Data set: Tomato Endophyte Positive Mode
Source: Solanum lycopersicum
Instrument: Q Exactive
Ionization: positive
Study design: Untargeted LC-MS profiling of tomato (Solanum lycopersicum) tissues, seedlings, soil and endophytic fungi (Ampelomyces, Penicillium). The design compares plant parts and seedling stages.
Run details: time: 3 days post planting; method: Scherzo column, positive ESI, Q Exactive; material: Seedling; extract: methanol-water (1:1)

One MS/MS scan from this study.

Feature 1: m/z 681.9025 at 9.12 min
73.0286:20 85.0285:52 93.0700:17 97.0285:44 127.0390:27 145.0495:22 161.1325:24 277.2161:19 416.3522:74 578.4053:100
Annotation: Small ions: 161.1325 C12H17+, 127.0390 C6H7O3+, 97.0285 C5H5O2+, 93.0700 C7H9+, 85.0285 C4H5O2+, 73.0286 C3H5O2+.
